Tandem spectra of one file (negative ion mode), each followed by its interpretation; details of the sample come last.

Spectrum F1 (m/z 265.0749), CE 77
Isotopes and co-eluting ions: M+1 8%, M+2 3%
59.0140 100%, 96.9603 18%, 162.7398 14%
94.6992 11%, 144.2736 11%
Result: Tentative composition C10H17O6S-. This scan alone may not settle the call. Estimated probability 0.90. tR 5.1 min.
Peak assignments: 59.0140: C2H3O2- | 96.9603: HO4S-

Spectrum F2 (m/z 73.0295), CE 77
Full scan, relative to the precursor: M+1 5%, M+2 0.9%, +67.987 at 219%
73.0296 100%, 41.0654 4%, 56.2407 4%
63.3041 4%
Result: Composition C3H5O2-; not identified further. This scan alone may not settle the call. tR 5.2 min.

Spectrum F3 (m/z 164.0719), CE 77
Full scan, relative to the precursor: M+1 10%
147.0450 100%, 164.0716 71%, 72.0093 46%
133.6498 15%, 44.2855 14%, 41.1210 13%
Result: Phenylalanine, NC(Cc1ccccc1)C(=O)O; C9H11NO2, [M-H]-. No standard was run. Class: Carboxylic acids and derivatives. Estimated probability 0.97. tR 5.2 min.
Peak assignments: 72.0093: C2H2NO2- (loss of C7H8) | 147.0450: C9H7O2- (loss of NH3) | 164.0716: precursor
Chance of each structure for C9H11NO2 [M-H]-: Phenylalanine, NC(Cc1ccccc1)C(=O)O: 0.97 | none of these: 0.03

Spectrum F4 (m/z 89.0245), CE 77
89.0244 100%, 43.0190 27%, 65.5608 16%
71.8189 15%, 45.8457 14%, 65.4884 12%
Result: Composition C3H5O3-; not identified further. This scan alone may not settle the call. tR 5.2 min.

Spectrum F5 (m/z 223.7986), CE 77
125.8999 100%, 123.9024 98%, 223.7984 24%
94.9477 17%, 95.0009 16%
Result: Likely inorganic or metal-containing ion. This scan alone may not settle the call. Estimated probability 0.78. tR 5.2 min.

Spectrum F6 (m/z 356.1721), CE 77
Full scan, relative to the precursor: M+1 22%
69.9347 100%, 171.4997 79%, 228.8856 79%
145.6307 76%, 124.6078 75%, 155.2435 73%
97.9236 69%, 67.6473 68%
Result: Tentative composition C17H26NO7-. This scan alone may not settle the call. Some main peaks are unassigned, so the spectrum may be mixed. tR 5.2 min.

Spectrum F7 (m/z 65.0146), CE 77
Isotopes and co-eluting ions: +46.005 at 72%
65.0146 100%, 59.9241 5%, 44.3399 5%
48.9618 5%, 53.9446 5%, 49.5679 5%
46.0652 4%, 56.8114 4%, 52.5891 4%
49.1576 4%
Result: Tentative composition C3HN2-. tR 5.2 min.

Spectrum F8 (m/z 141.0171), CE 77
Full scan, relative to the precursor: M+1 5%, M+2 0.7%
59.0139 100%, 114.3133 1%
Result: Tentative composition C4H6NaO4-. Another ion of the same compound would help confirm this. Estimated probability 0.89. tR 5.2 min.
Peak assignments: 59.0139: C2H3O2- (loss of C2H3NaO2)

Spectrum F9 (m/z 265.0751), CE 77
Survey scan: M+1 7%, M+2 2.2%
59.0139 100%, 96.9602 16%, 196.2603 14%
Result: C10H17O6S-; most likely C10H18O6S as [M-H]-. No structure assigned. This scan alone may not settle the call. Estimated probability 0.74. tR 5.2 min.
Peak assignments: 59.0139: C2H3O2- | 96.9602: HO4S-

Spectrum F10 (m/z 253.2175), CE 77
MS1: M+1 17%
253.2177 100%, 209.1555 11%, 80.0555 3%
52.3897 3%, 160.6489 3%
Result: C16H29O2-; most likely C16H30O2 as [M-H]-. No structure assigned. This scan alone may not settle the call. Estimated probability 0.73. tR 5.2 min.
Peak assignments: 209.1555: C13H21O2- (loss of C3H8) | 253.2177: precursor

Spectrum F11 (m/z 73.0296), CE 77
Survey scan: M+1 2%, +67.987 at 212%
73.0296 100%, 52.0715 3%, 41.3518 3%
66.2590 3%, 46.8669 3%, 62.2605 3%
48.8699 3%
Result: Tentative composition C3H5O2-. This scan alone may not settle the call. tR 5.2 min.

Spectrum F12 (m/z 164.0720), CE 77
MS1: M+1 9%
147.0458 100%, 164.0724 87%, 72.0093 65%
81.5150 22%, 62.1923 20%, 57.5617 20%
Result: Phenylalanine, NC(Cc1ccccc1)C(=O)O; C9H11NO2, [M-H]-. No standard was run. Class: Carboxylic acids and derivatives. Estimated probability 0.97. tR 5.2 min.
Peak assignments: 72.0093: C2H2NO2- (loss of C7H8) | 147.0458: C9H7O2- (loss of NH3) | 164.0724: precursor
Chance of each structure for C9H11NO2 [M-H]-: Phenylalanine, NC(Cc1ccccc1)C(=O)O: 0.97 | none of these: 0.03

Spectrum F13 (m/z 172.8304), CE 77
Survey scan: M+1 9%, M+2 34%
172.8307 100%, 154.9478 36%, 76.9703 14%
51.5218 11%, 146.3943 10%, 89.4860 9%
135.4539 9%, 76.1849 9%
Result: Likely inorganic or metal-containing ion. This scan alone may not settle the call. Estimated probability 0.78. tR 5.2 min.

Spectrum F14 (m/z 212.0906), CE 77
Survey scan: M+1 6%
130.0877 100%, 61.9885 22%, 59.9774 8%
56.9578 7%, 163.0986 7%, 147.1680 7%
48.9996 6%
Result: No confident formula. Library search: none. tR 5.2 min.

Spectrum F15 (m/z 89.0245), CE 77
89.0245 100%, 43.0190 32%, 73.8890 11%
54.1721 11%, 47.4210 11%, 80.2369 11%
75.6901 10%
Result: Composition C3H5O3-; not identified further. This scan alone may not settle the call. tR 5.2 min.

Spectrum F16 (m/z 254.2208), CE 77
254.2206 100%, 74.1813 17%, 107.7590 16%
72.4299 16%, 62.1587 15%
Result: Composition C16H29O2-; not identified further. What was isolated is the M+1 isotope of that ion. tR 5.2 min.

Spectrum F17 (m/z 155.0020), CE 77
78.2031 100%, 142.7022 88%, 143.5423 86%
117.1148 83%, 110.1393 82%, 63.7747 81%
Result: Tentative composition C3H7O5S-. Another ion of the same compound would help confirm this. Some main peaks are unassigned, so the spectrum may be mixed. tR 5.2 min.

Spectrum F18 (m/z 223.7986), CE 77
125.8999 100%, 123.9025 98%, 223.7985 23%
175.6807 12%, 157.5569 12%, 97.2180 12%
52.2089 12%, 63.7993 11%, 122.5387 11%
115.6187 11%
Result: Likely inorganic or metal-containing ion. This scan alone may not settle the call. Estimated probability 0.78. tR 5.2 min.

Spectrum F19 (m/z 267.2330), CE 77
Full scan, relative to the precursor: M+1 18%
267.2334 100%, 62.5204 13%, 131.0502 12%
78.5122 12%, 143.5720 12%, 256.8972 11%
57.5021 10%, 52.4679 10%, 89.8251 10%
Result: Tentative composition C17H31O2-. This scan alone may not settle the call. tR 5.3 min.

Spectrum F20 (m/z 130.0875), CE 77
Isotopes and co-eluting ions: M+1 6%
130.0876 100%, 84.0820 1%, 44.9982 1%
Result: Composition C6H12NO2-; not identified further. Class: Carboxylic acids and derivatives. This scan alone may not settle the call. Estimated probability 0.98. tR 5.3 min.
Peak assignments: 44.9982: CHO2- (loss of C5H11N) | 84.0820: C5H10N- (loss of CH2O2) | 130.0876: precursor

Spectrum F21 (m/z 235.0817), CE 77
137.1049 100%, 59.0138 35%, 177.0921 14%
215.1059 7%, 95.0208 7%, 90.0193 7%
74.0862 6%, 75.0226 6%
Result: Mass differences fit H3PO4 to 137.1049. No confident formula. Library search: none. tR 5.3 min.

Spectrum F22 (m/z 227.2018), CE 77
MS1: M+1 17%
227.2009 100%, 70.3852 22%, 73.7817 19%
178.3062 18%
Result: Composition C14H27O2-; not identified further. This scan alone may not settle the call. tR 5.3 min.

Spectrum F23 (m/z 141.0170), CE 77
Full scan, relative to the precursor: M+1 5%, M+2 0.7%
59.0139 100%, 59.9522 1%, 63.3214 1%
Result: Tentative composition C4H6NaO4-. Another ion of the same compound would help confirm this. Estimated probability 0.87. tR 5.3 min.
Peak assignments: 59.0139: C2H3O2- (loss of C2H3NaO2)

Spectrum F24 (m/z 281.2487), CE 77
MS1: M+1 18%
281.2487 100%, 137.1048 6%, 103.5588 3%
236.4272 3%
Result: Composition C18H33O2-; not identified further. This scan alone may not settle the call. tR 5.3 min.

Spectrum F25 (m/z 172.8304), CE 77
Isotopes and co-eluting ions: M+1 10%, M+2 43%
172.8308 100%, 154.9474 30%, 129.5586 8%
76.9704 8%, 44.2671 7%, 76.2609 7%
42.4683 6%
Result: Likely inorganic or metal-containing ion. This scan alone may not settle the call. Estimated probability 0.78. tR 5.3 min.

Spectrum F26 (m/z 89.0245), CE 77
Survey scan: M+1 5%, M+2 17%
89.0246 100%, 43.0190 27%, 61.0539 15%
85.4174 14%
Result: Composition C3H5O3-; not identified further. This scan alone may not settle the call. tR 5.3 min.

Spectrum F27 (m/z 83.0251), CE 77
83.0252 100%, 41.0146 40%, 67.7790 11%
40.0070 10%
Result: C3H3N2O-; most likely C3H4N2O as [M-H]-. No structure assigned. Estimated probability 0.98. tR 5.3 min.
Chance of each structure for C3H4N2O [M-H]-: N-cyanoacetamide, CC(=O)NC#N: 0.45 | none of these: 0.55

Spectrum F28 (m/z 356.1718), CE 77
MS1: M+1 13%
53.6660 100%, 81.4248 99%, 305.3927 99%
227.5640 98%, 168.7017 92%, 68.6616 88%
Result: Tentative composition C17H26NO7-. This scan alone may not settle the call. Some main peaks are unassigned, so the spectrum may be mixed. tR 5.3 min.

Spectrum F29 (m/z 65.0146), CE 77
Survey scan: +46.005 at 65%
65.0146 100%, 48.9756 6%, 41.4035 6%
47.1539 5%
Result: Composition C3HN2-; not identified further. Another ion of the same compound would help confirm this. tR 5.3 min.

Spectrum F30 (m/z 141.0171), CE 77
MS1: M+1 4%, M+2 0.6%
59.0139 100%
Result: Tentative composition C4H6NaO4-. Another ion of the same compound would help confirm this. Estimated probability 0.82. tR 5.3 min.
Peak assignments: 59.0139: C2H3O2- (loss of C2H3NaO2)

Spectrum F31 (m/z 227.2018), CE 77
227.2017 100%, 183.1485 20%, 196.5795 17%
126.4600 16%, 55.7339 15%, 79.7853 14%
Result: Composition C14H27O2-; not identified further. This scan alone may not settle the call. The spectrum may be mixed. tR 5.3 min.

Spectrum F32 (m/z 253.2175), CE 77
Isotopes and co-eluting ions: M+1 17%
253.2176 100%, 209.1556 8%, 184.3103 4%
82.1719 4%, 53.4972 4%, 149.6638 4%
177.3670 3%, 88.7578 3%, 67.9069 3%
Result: Composition C16H29O2-; not identified further. This scan alone may not settle the call. tR 5.3 min.

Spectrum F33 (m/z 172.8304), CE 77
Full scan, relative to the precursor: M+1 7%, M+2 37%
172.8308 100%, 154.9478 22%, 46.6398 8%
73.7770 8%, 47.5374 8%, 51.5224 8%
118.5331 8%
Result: Likely inorganic or metal-containing ion. This scan alone may not settle the call. Estimated probability 0.78. tR 5.3 min.

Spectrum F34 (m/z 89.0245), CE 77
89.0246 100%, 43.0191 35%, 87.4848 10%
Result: Composition C3H5O3-; not identified further. This scan alone may not settle the call. Estimated probability 0.98. tR 5.4 min.
Peak assignments: 43.0191: C2H3O- (loss of CH2O2) | 89.0246: precursor

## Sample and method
Source: Escherichia coli
Acquired on: Thermo Orbitrap Exploris 240
Preparation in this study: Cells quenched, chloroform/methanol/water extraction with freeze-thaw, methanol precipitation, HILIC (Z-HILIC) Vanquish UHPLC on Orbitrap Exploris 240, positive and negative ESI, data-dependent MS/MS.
Run details: material: bacterial cell pellet; time: 2 h; strain: clinical isolate; dose: 4x MIC
Title: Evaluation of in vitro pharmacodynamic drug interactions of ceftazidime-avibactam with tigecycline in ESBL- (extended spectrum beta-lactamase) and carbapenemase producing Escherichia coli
